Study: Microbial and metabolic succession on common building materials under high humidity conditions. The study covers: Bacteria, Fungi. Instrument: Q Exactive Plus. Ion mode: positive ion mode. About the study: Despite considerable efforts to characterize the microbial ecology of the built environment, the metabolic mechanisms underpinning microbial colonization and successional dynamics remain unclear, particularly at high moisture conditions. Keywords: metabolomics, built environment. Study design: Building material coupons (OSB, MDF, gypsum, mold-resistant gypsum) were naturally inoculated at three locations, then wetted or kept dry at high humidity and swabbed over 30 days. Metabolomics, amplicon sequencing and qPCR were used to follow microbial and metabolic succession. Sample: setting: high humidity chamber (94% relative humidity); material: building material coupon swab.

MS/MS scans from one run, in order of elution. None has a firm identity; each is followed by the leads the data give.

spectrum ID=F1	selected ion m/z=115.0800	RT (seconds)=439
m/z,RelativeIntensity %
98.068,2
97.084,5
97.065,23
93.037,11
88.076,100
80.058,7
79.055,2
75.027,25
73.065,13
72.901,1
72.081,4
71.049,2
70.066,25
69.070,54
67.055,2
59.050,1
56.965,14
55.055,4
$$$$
No confident match or formula.

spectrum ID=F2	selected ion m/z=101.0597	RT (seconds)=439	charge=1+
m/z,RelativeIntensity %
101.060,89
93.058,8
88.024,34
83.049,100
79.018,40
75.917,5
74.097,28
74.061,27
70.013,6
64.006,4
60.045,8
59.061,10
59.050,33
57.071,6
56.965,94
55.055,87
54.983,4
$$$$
Ion formula C5H9O2+; adduct and structure open. Possibly formed in the source.

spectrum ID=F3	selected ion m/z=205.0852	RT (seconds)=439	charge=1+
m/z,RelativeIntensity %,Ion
187.113,2,
187.097,6,
181.951,3,
169.086,3,
163.940,21,
151.075,2,
151.038,2,
150.027,3,
149.023,100,C8H5O3+ (loss of C4H8)
145.067,3,
141.958,2,
141.091,3,
135.945,3,
123.080,7,C8H11O+ (loss of C4H2O2)
111.044,3,
109.065,2,
101.060,3,
96.962,2,
95.086,3,
87.044,22,C4H7O2+ (loss of C8H6O)
85.961,1,
81.070,3,
73.946,2,
72.920,2,
57.071,10,C4H9+ (loss of C8H4O3)
55.935,1,
$$$$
Tentatively Monobutyl phthalate, CCCCOC(=O)c1ccccc1C(=O)O (C12H14O4, [M+H-H2O]+). Confidence 0.64.
Possible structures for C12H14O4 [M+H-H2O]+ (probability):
  64% Monobutyl phthalate, CCCCOC(=O)c1ccccc1C(=O)O
  36% other

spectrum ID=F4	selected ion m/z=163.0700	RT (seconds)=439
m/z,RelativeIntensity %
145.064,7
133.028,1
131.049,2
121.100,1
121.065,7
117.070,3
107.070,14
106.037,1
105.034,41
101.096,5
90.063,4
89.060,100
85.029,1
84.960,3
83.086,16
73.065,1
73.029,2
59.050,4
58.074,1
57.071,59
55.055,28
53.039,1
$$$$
Low-mass fragments fit 107.070 C4H11O3+, 89.060 C4H9O2+. Possible markers: 89.060 (polyethylene glycol unit).

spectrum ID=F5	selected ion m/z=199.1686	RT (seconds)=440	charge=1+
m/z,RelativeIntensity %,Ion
158.961,11,
158.002,18,
140.046,3,
135.945,11,
135.117,2,
128.950,17,
125.002,10,
121.101,5,C9H13+ (loss of C3H10O2)
114.971,14,
112.120,2,
111.117,45,C8H15+ (loss of C4H8O2)
107.950,3,
106.992,24,
100.076,3,
97.008,2,
96.961,12,
95.086,6,C7H11+ (loss of C5H12O2)
93.070,2,
83.086,9,C6H11+ (loss of C6H12O2)
81.070,3,
78.997,2,
74.097,24,
70.074,2,
69.070,100,C5H9+ (loss of C7H14O2)
67.055,2,
57.070,5,C4H9+ (loss of C8H14O2)
55.935,3,
55.055,3,
$$$$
Ion formula probably C12H23O2+. This scan alone may not settle the call. Confidence 0.89.

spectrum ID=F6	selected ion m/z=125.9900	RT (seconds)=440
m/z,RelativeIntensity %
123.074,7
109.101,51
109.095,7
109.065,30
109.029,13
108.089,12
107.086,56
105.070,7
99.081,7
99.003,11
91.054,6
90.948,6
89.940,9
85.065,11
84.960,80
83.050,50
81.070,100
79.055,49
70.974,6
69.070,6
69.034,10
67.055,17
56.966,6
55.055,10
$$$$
No confident match or formula.

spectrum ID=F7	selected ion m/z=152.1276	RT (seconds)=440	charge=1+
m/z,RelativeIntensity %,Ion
136.104,1,
135.101,37,C6H15O3+ (loss of NH3)
135.080,4,
125.096,2,
125.060,5,
125.003,2,
117.091,15,C6H13O2+ (loss of H2O + NH3)
111.968,4,
111.081,5,
111.044,6,
109.101,2,
107.086,6,
106.992,12,
97.065,2,
97.008,6,
95.086,3,
95.049,5,
93.070,6,
90.063,3,
89.060,54,C4H9O2+ (loss of C2H9NO)
81.070,1,
79.055,1,
78.997,12,
74.069,3,
73.065,100,C4H9O+ (loss of C2H9NO2)
70.942,1,
67.055,1,
59.050,20,C3H7O+ (loss of C3H11NO2)
$$$$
[M+NH4]+ of C6H14O3; a weak lead is 2-(2-Ethoxyethoxy)ethanol, CCOCCOCCO or something close to it. Class: Organooxygen compounds. Confidence 0.51.
Possible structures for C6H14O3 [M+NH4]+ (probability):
  50% 2-(2-Ethoxyethoxy)ethanol, CCOCCOCCO
  50% other

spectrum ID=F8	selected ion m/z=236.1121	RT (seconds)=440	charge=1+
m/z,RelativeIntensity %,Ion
218.109,9,
217.193,7,
195.957,8,
191.058,10,
183.215,7,
179.106,11,
172.942,12,
164.986,7,
159.065,100,C7H11O4+ (loss of C2H7NO2)
154.931,10,
146.875,7,
113.060,7,C6H9O2+ (loss of C3H9NO4)
103.095,7,
101.060,16,C5H9O2+ (loss of C4H9NO4)
95.085,7,C7H11+ (loss of C2H7NO6)
89.060,12,C4H9O2+ (loss of C5H9NO4)
58.978,5,
57.034,8,C3H5O+ (loss of C6H13NO5)
$$$$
Tentatively triacetin, CC(=O)OCC(COC(C)=O)OC(C)=O (C9H14O6, [M+NH4]+). Confidence 0.55.
Possible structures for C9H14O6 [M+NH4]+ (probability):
  55% triacetin, CC(=O)OCC(COC(C)=O)OC(C)=O
  7% 1,1-diacetyloxypropan-2-yl acetate, CC(=O)OC(C)C(OC(C)=O)OC(C)=O
  38% other

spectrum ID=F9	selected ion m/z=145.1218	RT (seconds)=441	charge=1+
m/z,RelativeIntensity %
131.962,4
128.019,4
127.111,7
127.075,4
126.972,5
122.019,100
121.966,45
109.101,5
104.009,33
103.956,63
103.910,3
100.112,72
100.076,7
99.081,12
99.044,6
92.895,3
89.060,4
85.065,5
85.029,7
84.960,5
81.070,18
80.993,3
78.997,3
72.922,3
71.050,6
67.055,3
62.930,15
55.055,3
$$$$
C8H17O2+; most likely C8H16O2 as [M+H]+. No structure assigned. Some main peaks are unassigned, so the spectrum may be mixed.

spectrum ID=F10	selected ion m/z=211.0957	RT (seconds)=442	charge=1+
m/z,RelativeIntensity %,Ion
195.122,7,
175.148,10,
167.070,14,C9H11O3+ (loss of C2H4O)
153.091,12,C9H13O2+ (loss of C2H2O2)
149.059,100,C9H9O2+ (loss of C2H6O2)
139.848,5,
135.117,7,
133.101,6,C10H13+ (loss of CH2O4)
123.117,7,C9H15+ (loss of C2O4)
109.101,25,C8H13+ (loss of C3H2O4)
109.065,8,C7H9O+ (loss of C4H6O3)
105.033,69,C7H5O+ benzoyl
99.044,7,C5H7O2+ (loss of C6H8O2)
95.086,8,C7H11+ (loss of C4H4O4)
93.070,8,C7H9+ (loss of C4H6O4)
91.054,9,C7H7+ (loss of C4H8O4)
89.060,15,C4H9O2+ (loss of C7H6O2)
87.044,8,C4H7O2+ (loss of C7H8O2)
81.917,6,
81.070,7,C6H9+ (loss of C5H6O4)
59.050,13,C3H7O+ (loss of C8H8O3)
53.982,4,
$$$$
[M+H]+ of C11H14O4, probably 2-(2-Hydroxyethoxy)ethyl benzoate, O=C(OCCOCCO)c1ccccc1. Class: Benzene and substituted derivatives. Confidence 0.80.
Possible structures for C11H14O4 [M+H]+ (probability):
  80% 2-(2-Hydroxyethoxy)ethyl benzoate, O=C(OCCOCCO)c1ccccc1
  20% other

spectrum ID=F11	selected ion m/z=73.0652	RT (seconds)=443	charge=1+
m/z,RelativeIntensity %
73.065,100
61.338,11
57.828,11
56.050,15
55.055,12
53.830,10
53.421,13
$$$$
Ion formula C4H9O+; adduct and structure open. This scan alone may not settle the call.

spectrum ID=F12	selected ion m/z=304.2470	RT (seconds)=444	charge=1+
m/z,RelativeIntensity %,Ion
265.332,2,
219.951,2,
199.171,2,
158.908,2,
139.038,14,
137.060,7,C8H9O2+ (loss of C8H25NO2)
115.856,2,
112.120,2,
111.117,100,C8H15+ (loss of C8H19NO4)
89.060,2,
83.086,3,
70.074,2,
69.070,85,C5H9+
55.055,2,
$$$$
Tentatively 2,2,4-Trimethyl-1,3-pentadienol diisobutyrate, CC(C)C(=O)OCC(C)(C)C(OC(=O)C(C)C)C(C)C (C16H30O4, [M+NH4]+). Class: Carboxylic acids and derivatives. Confidence 0.65.
Possible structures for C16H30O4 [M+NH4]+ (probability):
  65% 2,2,4-Trimethyl-1,3-pentadienol diisobutyrate, CC(C)C(=O)OCC(C)(C)C(OC(=O)C(C)C)C(C)C
  4% (3-butanoyloxy-2,2,4-trimethylpentyl) butanoate, CCCC(=O)OCC(C)(C)C(OC(=O)CCC)C(C)C
  31% other

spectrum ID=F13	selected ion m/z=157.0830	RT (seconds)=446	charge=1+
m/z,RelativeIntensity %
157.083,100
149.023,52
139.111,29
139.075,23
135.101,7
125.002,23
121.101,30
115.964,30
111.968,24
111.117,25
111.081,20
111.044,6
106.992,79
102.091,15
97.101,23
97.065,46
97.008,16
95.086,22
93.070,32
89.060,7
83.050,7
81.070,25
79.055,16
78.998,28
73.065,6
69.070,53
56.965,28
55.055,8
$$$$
Ion formula probably C6H14NaO3+. This scan alone may not settle the call. Some main peaks are unassigned, so the spectrum may be mixed.

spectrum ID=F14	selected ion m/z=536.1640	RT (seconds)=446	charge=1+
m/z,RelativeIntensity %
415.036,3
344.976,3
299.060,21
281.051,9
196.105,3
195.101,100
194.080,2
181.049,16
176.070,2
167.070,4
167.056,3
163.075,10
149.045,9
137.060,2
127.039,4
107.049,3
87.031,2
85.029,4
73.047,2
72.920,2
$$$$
Reads as siloxane background ion. This scan alone may not settle the call. Confidence 0.93.

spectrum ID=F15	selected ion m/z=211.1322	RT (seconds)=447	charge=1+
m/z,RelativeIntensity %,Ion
195.122,24,
193.087,6,
153.091,8,C9H13O2+ (loss of C3H6O)
149.059,100,C9H9O2+ (loss of C3H10O)
135.116,8,C10H15+ (loss of C2H4O3)
133.101,10,C10H13+ (loss of C2H6O3)
133.086,10,
113.964,9,
111.081,6,C7H11O+ (loss of C5H8O2)
107.086,9,C8H11+ (loss of C4H8O3)
105.070,8,C8H9+ (loss of C4H10O3)
105.033,63,C7H5O+ (loss of C5H14O2)
95.086,13,C7H11+ (loss of C5H8O3)
91.055,13,C7H7+ (loss of C5H12O3)
89.060,40,
87.045,7,C4H7O2+ (loss of C8H12O)
81.070,8,C6H9+ (loss of C6H10O3)
77.995,5,
73.030,6,
67.055,7,C5H7+ (loss of C7H12O3)
59.050,28,C3H7O+ (loss of C9H12O2)
57.071,6,C4H9+ (loss of C8H10O3)
$$$$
C12H19O3+; most likely C12H18O3 as [M+H]+. No structure assigned. Confidence 0.87.

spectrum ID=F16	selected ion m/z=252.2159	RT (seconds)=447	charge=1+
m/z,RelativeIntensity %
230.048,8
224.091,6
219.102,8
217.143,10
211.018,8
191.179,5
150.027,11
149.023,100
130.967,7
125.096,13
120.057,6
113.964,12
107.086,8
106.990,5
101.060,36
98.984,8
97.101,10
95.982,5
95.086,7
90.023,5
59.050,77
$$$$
No annotation.

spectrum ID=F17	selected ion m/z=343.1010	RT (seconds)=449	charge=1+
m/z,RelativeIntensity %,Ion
317.976,8,
306.698,8,
247.989,7,
181.049,100,C9H9O4+ (loss of C6H10O5)
163.075,11,C10H11O2+ (loss of C5H8O7)
149.948,7,
105.034,13,C7H5O+
101.024,7,C4H5O3+
100.105,6,
98.984,15,
81.034,9,C5H5O+
63.884,5,
$$$$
[M+H-H2O]+ of C15H20O10; a weak lead is COc1cc(C(=O)OCC2OC(O)C(O)C(O)C2O)cc(OC)c1O or something close to it. Confidence 0.69.
Possible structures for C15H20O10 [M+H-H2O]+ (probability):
  69% COc1cc(C(=O)OCC2OC(O)C(O)C(O)C2O)cc(OC)c1O
  31% other

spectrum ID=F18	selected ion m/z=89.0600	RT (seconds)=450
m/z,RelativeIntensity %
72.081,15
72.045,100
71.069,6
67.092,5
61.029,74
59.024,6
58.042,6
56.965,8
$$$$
Ion formula probably C4H9O2+. This scan alone may not settle the call. Some main peaks are unassigned, so the spectrum may be mixed.

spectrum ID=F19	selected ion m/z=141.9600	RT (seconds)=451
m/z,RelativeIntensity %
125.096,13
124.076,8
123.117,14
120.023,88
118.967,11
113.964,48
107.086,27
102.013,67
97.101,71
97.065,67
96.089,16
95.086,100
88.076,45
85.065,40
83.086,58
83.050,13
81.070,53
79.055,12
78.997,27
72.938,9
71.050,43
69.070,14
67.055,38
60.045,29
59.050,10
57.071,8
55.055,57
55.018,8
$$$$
Not annotated.
